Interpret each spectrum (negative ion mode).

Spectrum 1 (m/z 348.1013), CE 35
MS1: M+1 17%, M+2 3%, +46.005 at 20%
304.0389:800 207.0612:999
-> [M-H]- of C16H19N3O4S; a weak lead is Ampicillin, CC1(C)SC2C(NC(=O)C(N)c3ccccc3)C(=O)N2C1C(=O)O or something close to it. Retention time: 0.7 min.
Peak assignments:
207.0612 = C10H11N2OS- loss of C6H7NO3
304.0389 = C13H10N3O4S- loss of C3H8
Possible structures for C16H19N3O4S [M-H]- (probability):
Ampicillin, CC1(C)SC2C(NC(=O)C(N)c3ccccc3)C(=O)N2C1C(=O)O 0.49
Penicillin T, CC1(C)SC2C(NC(=O)Cc3ccc(N)cc3)C(=O)N2C1C(=O)O 0.04
not listed 0.47

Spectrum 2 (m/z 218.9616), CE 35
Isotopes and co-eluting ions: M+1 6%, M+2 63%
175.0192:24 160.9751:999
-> Best ion formula, uncertain: C8H5Cl2O3-. Much of the strong signal is not assigned to this ion. Retention time: 0.8 min.

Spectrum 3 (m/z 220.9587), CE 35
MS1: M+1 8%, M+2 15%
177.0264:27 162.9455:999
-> Composition C8H5Cl2O3-; not identified further. What was isolated is the M+2 isotope of that ion. Retention time: 0.8 min.

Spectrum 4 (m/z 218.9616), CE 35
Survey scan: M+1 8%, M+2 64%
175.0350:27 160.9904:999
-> Best ion formula, uncertain: C8H5Cl2O3-. A better scan would help confirm this. Much of the strong signal is not assigned to this ion. Retention time: 0.8 min.

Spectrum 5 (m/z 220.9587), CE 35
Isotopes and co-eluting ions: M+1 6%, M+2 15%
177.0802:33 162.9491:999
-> Composition C8H5Cl2O3-; not identified further. What was isolated is the M+2 isotope of that ion. Retention time: 0.8 min.

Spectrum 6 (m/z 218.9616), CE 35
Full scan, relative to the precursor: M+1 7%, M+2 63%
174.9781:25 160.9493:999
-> Best ion formula, uncertain: C8H5Cl2O3-. Much of the strong signal is not assigned to this ion. Retention time: 0.8 min.

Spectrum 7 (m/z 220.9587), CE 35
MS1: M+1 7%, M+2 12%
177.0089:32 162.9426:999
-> Best ion formula, uncertain: C8H5Cl2O3-. What was isolated is the M+2 isotope of that ion. Retention time: 0.8 min.

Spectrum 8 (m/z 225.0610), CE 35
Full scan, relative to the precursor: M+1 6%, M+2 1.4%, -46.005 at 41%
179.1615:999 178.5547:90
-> Best ion formula, uncertain: C7H13O8-. A better scan would help confirm this. Much of the strong signal is not assigned to this ion. Retention time: 0.8 min.

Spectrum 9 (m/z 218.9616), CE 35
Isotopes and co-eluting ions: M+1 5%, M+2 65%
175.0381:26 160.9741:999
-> Best ion formula, uncertain: C8H5Cl2O3-. Much of the strong signal is not assigned to this ion. Retention time: 0.8 min.

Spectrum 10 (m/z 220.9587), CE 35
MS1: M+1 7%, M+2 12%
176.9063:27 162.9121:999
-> Best ion formula, uncertain: C8H5Cl2O3-. What was isolated is the M+2 isotope of that ion. Retention time: 0.8 min.

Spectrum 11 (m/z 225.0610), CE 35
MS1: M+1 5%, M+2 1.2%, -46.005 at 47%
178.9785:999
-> Best ion formula, uncertain: C7H13O8-. A better scan would help confirm this. Much of the strong signal is not assigned to this ion. Retention time: 0.9 min.

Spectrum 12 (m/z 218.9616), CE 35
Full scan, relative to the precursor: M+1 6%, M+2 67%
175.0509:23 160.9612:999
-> Composition C8H5Cl2O3-; not identified further. Much of the strong signal is not assigned to this ion. Retention time: 0.9 min.

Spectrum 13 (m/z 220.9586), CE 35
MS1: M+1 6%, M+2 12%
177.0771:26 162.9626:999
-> Composition C8H5Cl2O3-; not identified further. What was isolated is the M+2 isotope of that ion. Retention time: 0.9 min.

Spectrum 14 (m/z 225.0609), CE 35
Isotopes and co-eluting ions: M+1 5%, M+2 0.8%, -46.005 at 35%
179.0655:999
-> Best ion formula, uncertain: C7H13O8-. A better scan would help confirm this. Much of the strong signal is not assigned to this ion. Retention time: 0.9 min.

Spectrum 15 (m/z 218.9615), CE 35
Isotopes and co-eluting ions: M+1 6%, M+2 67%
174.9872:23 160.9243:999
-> Composition C8H5Cl2O3-; not identified further. A better scan would help confirm this. Much of the strong signal is not assigned to this ion. Retention time: 0.9 min.

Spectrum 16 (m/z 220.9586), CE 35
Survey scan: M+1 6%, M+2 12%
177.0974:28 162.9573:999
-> Composition C8H5Cl2O3-; not identified further. What was isolated is the M+2 isotope of that ion. Retention time: 0.9 min.

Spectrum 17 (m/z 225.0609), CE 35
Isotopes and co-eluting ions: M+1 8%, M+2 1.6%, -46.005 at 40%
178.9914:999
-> Best ion formula, uncertain: C7H13O8-. A better scan would help confirm this. Much of the strong signal is not assigned to this ion. Retention time: 0.9 min.

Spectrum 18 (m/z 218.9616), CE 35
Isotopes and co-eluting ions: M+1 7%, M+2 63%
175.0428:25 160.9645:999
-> Composition C8H5Cl2O3-; not identified further. Much of the strong signal is not assigned to this ion. Retention time: 0.9 min.

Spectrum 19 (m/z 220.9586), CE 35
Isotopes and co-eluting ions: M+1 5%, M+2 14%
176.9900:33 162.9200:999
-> Composition C8H5Cl2O3-; not identified further. What was isolated is the M+2 isotope of that ion. Retention time: 0.9 min.

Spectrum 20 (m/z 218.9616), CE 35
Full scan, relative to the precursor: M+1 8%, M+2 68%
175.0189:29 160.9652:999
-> Composition C8H5Cl2O3-; not identified further. A better scan would help confirm this. Much of the strong signal is not assigned to this ion. Retention time: 1.0 min.

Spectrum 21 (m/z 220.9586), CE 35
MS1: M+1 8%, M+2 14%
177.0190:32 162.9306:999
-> Composition C8H5Cl2O3-; not identified further. What was isolated is the M+2 isotope of that ion. Retention time: 1.0 min.

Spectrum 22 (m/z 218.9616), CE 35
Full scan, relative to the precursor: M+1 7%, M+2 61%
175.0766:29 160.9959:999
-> Composition C8H5Cl2O3-; not identified further. A better scan would help confirm this. Much of the strong signal is not assigned to this ion. Retention time: 1.0 min.

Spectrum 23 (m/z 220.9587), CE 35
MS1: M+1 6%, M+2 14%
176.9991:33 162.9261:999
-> Composition C8H5Cl2O3-; not identified further. What was isolated is the M+2 isotope of that ion. Retention time: 1.0 min.

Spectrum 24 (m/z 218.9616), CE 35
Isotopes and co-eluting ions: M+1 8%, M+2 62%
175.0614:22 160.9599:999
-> Composition C8H5Cl2O3-; not identified further. A better scan would help confirm this. Much of the strong signal is not assigned to this ion. Retention time: 1.0 min.

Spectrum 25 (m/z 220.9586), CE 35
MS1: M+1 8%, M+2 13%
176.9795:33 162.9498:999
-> Composition C8H5Cl2O3-; not identified further. What was isolated is the M+2 isotope of that ion. Retention time: 1.0 min.

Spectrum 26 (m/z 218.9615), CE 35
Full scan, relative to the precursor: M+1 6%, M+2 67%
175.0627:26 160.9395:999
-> Composition C8H5Cl2O3-; not identified further. A better scan would help confirm this. Much of the strong signal is not assigned to this ion. Retention time: 1.0 min.

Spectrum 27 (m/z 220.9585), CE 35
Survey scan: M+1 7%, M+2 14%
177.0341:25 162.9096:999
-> Best ion formula, uncertain: C8H5Cl2O3-. What was isolated is the M+2 isotope of that ion. Retention time: 1.1 min.

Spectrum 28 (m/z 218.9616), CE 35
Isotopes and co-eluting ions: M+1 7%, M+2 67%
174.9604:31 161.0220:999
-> Best ion formula, uncertain: C8H5Cl2O3-. A better scan would help confirm this. Much of the strong signal is not assigned to this ion. Retention time: 1.1 min.

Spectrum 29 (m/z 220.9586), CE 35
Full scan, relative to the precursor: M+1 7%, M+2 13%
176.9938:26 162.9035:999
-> Best ion formula, uncertain: C8H5Cl2O3-. What was isolated is the M+2 isotope of that ion. Retention time: 1.1 min.

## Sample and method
Listed for the study as a whole: Jatropha curcas, blank sample
MS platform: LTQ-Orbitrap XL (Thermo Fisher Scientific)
Sample: organism: Jatropha curcas; isolate: KDRI2022_SE15_JC0003; tissue: fruit; dev stage: stage 3
Dataset: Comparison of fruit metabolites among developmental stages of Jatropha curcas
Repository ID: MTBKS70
